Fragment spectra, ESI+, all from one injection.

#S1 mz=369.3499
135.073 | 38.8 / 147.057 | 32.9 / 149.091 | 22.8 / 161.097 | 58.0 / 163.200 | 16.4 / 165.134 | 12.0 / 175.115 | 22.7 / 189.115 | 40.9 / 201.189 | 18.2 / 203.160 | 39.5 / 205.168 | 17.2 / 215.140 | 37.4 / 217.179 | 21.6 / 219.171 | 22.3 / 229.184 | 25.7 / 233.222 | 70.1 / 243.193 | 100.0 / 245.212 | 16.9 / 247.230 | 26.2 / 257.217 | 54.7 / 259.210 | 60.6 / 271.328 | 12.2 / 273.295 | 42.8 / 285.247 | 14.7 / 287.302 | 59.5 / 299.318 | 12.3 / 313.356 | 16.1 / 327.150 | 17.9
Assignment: Tentative composition C27H45+. A better scan would help confirm this. Some main peaks are unassigned, so the spectrum may be mixed. Observed at 72.5 min.

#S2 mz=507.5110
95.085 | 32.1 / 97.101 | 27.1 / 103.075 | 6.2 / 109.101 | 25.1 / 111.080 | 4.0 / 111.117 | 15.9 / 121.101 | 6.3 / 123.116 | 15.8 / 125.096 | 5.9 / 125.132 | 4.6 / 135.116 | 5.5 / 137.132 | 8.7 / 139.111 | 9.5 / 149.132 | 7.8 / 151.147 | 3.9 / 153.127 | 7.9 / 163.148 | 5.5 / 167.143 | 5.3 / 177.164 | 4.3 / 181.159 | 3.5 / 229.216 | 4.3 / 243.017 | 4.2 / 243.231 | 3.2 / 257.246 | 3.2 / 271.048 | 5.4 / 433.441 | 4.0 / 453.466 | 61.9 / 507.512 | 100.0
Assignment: Fragments: 453.466 C30H61O2+, 97.101 C7H13+, 95.085 C7H11+. Tentative composition C34H67O2+. Observed at 72.6 min.

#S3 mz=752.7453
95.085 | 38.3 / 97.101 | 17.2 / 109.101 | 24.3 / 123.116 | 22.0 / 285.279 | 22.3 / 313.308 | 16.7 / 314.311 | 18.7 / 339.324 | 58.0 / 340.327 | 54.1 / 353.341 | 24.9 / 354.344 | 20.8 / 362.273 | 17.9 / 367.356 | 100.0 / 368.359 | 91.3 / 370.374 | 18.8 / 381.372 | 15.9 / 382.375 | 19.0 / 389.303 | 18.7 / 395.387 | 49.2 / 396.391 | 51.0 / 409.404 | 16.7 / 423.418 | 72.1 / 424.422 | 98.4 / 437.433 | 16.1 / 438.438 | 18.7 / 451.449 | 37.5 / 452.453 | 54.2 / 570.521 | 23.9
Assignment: Tentative composition C48H98NO4+. Observed at 72.7 min.

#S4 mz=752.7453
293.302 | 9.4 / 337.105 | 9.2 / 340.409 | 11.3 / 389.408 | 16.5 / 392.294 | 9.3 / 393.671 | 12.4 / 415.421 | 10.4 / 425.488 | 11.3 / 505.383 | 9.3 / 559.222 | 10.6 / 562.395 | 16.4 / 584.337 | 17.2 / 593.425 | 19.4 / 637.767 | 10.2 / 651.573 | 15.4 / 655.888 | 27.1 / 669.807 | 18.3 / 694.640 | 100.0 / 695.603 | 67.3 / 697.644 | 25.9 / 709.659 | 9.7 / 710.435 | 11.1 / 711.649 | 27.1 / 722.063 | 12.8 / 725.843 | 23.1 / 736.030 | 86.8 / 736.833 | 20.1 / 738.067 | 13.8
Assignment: Tentative composition C48H98NO4+. A better scan would help confirm this. Observed at 72.7 min.

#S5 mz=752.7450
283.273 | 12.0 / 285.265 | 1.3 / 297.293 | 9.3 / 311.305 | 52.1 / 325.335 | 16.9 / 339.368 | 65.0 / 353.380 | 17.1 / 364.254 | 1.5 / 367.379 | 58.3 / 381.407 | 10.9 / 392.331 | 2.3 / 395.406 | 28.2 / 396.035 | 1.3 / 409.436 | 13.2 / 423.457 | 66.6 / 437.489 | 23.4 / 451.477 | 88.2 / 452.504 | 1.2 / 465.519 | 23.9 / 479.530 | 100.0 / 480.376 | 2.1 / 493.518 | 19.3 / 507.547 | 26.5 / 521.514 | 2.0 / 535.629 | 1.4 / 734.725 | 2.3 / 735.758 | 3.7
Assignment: Tentative composition C48H98NO4+. A better scan would help confirm this. Observed at 72.8 min.

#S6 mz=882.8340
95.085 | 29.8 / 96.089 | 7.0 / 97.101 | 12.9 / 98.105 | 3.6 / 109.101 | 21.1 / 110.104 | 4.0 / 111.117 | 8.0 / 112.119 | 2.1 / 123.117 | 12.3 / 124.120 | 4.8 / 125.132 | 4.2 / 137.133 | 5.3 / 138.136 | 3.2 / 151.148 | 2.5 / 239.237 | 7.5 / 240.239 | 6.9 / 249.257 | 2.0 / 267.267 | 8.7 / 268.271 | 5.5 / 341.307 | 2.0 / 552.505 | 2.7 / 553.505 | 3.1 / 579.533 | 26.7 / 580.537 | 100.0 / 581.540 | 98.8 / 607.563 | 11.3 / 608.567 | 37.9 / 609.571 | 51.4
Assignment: Tentative composition C55H110NO6+. What was isolated is the M+2 isotope of that ion. Observed at 72.8 min.

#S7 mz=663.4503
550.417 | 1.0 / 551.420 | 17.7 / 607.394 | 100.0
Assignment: Composition C42H64O4P+; not identified further. A better scan would help confirm this. Observed at 72.8 min.

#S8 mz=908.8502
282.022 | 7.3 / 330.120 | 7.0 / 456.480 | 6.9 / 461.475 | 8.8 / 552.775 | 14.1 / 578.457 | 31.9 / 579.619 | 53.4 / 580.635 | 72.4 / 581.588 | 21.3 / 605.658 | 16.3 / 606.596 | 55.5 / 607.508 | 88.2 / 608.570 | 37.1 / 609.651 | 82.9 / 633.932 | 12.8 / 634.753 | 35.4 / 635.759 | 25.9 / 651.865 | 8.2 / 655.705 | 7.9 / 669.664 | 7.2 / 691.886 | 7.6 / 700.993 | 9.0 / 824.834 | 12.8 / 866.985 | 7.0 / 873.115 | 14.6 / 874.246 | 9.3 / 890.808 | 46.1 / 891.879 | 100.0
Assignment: Tentative composition C57H112NO6+. What was isolated is the M+2 isotope of that ion. Observed at 72.9 min.

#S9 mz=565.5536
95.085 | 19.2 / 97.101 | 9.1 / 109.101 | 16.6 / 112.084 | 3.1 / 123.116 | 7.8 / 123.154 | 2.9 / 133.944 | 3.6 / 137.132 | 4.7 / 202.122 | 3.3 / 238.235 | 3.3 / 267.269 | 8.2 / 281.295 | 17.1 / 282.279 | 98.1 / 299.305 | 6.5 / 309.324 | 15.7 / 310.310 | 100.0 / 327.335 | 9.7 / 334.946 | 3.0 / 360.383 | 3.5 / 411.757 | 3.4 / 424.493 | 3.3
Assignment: Tentative composition C37H73O3+. A better scan would help confirm this. Some main peaks are unassigned, so the spectrum may be mixed. Observed at 73.4 min.

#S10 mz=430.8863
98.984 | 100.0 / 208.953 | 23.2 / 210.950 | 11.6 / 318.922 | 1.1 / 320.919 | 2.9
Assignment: Likely inorganic or metal-containing ion. Observed at 73.6 min.

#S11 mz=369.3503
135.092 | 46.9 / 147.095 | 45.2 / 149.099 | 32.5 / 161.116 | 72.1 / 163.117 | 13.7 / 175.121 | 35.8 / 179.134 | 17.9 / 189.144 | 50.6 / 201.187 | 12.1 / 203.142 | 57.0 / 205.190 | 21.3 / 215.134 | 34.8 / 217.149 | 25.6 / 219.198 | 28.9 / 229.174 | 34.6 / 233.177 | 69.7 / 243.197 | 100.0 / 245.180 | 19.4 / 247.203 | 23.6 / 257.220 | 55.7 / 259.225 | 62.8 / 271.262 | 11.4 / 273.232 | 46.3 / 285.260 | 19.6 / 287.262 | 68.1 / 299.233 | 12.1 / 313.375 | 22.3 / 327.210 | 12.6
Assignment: Composition C27H45+; not identified further. A better scan would help confirm this. Some main peaks are unassigned, so the spectrum may be mixed. Observed at 73.7 min.

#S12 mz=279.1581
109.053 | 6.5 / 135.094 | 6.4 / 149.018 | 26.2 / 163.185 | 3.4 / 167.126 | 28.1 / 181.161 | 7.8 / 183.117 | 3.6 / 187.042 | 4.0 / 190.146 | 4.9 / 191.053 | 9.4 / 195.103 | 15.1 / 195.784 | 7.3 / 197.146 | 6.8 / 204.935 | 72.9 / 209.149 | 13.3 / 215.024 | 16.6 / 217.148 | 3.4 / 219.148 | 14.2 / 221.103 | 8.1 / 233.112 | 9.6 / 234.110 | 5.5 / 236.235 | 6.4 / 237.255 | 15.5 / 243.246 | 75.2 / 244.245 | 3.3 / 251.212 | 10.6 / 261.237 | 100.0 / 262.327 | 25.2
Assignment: Composition C16H23O4+; not identified further. A better scan would help confirm this. Some main peaks are unassigned, so the spectrum may be mixed. Observed at 74.5 min.

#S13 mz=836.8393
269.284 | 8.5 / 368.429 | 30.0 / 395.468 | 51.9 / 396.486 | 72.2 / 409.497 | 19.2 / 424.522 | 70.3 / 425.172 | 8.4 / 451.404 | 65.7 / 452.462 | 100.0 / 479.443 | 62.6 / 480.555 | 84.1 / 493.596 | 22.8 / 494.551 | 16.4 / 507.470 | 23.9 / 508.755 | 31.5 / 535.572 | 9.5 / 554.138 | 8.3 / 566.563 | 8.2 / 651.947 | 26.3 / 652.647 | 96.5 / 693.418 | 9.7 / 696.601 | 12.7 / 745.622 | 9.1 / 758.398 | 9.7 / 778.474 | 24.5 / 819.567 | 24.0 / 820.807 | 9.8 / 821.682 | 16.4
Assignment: Tentative composition C54H110NO4+. A better scan would help confirm this. Some main peaks are unassigned, so the spectrum may be mixed. Observed at 74.6 min.

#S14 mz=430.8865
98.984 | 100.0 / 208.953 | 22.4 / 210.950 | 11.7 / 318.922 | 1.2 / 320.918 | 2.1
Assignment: Likely inorganic or metal-containing ion. Observed at 74.7 min.

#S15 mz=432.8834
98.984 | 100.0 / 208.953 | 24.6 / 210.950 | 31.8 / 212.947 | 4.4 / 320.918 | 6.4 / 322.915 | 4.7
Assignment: Likely inorganic or metal-containing ion. Observed at 75.1 min.

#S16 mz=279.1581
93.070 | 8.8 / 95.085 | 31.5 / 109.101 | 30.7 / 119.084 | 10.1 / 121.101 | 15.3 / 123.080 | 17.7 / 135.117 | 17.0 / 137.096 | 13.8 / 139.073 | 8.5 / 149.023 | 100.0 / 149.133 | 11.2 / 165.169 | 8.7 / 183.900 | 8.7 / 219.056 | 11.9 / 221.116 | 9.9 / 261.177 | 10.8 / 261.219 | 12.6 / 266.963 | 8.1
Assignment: Fragment formulas: 149.023 C8H5O3+, 123.080 C8H11O+, 109.101 C8H13+, 95.085 C7H11+. Ion C16H23O4+, likely [M+H]+ of C16H22O4; structure open. Observed at 75.6 min.
Possible structures for C16H22O4 [M+H]+ (probability): Dibutyl phthalate, CCCCOC(=O)c1ccccc1C(=O)OCCCC 0.09; Octyl hydrogen phthalate, CCCCCCCCOC(=O)c1ccccc1C(=O)O 0.03; other 0.88

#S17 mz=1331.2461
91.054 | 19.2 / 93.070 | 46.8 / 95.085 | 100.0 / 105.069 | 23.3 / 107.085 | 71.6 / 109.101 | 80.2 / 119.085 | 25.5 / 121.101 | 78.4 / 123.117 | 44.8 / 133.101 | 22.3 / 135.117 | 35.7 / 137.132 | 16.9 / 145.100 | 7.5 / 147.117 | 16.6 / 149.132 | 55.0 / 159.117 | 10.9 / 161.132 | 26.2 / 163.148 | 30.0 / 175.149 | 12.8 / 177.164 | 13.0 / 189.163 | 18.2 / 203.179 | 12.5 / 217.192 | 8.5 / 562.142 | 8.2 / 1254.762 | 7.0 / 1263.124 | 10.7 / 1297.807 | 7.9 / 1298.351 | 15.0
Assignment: Small ions: 149.132 C11H17+, 135.117 C10H15+, 123.117 C9H15+, 121.101 C9H13+, 109.101 C8H13+, 107.085 C8H11+, 95.085 C7H11+, 93.070 C7H9+. Formula: undetermined. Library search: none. Observed at 75.7 min.

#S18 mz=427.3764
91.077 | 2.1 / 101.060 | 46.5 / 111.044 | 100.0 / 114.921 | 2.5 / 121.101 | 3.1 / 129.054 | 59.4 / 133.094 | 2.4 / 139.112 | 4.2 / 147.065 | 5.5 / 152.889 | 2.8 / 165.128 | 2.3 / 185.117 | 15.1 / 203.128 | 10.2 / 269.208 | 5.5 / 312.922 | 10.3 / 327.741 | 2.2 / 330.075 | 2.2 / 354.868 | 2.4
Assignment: Fragment formulas: 129.054 C6H9O3+, 111.044 C6H7O2+. Ion C26H51O4+, likely [M+H]+ of C26H50O4; structure open. Observed at 76.1 min.
Possible structures for C26H50O4 [M+H]+ (probability): bis(8-methylnonyl) hexanedioate, CC(C)CCCCCCCOC(=O)CCCCC(=O)OCCCCCCCC(C)C 0.21; didecyl hexanedioate, CCCCCCCCCCOC(=O)CCCCC(=O)OCCCCCCCCCC 0.08; bis(5-methyl-2-propan-2-ylhexyl) hexanedioate, CC(C)CCC(COC(=O)CCCCC(=O)OCC(CCC(C)C)C(C)C)C(C)C 0.03; other 0.68

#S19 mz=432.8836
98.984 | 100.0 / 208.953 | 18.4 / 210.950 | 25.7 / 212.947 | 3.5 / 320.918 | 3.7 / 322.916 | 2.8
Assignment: Likely inorganic or metal-containing ion. Observed at 76.1 min.

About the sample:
Source: Mus musculus
Acquired on: LTQ Orbitrap Velos
Preparation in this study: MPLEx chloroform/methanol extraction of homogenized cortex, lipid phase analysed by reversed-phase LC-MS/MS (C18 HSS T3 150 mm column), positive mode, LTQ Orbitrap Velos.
Sample metadata: extract: MPLEx chloroform/methanol, lipid phase; method: LC-MS/MS lipidomics, positive mode, C18 150 mm; material: brain cortex; treatment: mock (PBS); time: 4 days; strain: C57BL/6J
Title: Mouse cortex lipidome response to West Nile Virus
Tags: omics, lipidomics, WNV
MassIVE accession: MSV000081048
